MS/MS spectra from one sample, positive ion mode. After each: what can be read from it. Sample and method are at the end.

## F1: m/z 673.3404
strong (>30%): 511.2875 673.3395 [C31H54NaO14+ (precursor)]
medium (5-30%): 365.1083
weak (<5%): 82.8819 421.1308 [C15H26NaO12+] 539.4893
Result: Tentative composition C31H54NaO14+. Class: Saccharolipids. (p = 0.77). Elutes at 13.3 min.

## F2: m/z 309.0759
strong (>30%): 309.0756 [C18H13O5+ (precursor)]
medium (5-30%): 281.0808 [C17H13O4+ loss of CO] 294.0519 [C17H10O5+•]
weak (<5%): 83.0849
Result: C18H13O5+; most likely C18H12O5 as [M+H]+. No structure assigned. (p = 0.71). Elutes at 13.4 min.

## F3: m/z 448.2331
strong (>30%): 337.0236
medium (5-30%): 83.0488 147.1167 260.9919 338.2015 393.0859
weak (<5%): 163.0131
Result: Small ions: 147.1167 C11H15+, 83.0488 C5H7O+. Elutes at 13.5 min.

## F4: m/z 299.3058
strong (>30%): 282.2790 [C18H36NO+ loss of NH3]
medium (5-30%): 145.1011 173.5067
weak (<5%): 80.6827 88.1266 130.7509 138.2702 275.6817
Result: Tentatively N-(4-aminobutyl)tetradecanamide, CCCCCCCCCCCCCC(=O)NCCCCN or a related isomer (C18H38N2O, [M+H]+). (p = 0.51). Elutes at 14.0 min.

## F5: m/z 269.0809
strong (>30%): 269.0808 [C16H13O4+ (precursor)]
medium (5-30%): 226.0622 [C14H10O3+•] 254.0573 [C15H10O4+•]
weak (<5%): 108.1475 192.1926
Result: C16H13O4+; most likely C16H12O4 as [M+H]+. No structure assigned. Class: Flavonoids. (p = 0.89). Elutes at 14.1 min.
Chance of each structure for C16H12O4 [M+H]+: Trigraecum, COc1cc2c(=O)cc(-c3ccccc3)oc2cc1O, p=0.07 | Tectochrysin, COc1cc(O)c2c(=O)cc(-c3ccccc3)oc2c1, p=0.07 | 2-(5-hydroxy-2-methoxyphenyl)chromen-4-one, COc1ccc(O)cc1-c1cc(=O)c2ccccc2o1, p=0.05 | something else, p=0.81

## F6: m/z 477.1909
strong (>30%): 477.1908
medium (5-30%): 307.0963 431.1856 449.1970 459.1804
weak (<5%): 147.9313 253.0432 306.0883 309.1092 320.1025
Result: Tentative formulas, best first: C29H25N4O3+ 0.14. Elutes at 14.6 min.

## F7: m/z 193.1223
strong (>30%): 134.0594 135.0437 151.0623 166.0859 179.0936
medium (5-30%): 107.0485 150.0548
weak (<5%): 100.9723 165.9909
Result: Ion formula C12H17O2+; adduct and structure open. Some main peaks are unassigned, so the spectrum may be mixed. Elutes at 14.6 min.

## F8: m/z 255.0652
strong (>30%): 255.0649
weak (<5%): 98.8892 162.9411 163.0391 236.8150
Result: Tentative composition C15H11O4+. Elutes at 15.1 min.

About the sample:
Organism: Sorghum bicolor
Acquired on: Orbitrap Fusion
Preparation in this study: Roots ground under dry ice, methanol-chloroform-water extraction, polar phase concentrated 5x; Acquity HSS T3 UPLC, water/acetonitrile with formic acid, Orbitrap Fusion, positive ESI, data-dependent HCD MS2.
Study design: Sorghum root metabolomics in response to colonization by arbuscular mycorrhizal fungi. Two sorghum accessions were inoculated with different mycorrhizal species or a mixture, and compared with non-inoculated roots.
Strain: accession PI56
Method: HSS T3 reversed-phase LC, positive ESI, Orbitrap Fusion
Material: root
Dataset: Sorghum Root Metabolomics
Keywords: Sorghum, root, plant
Repository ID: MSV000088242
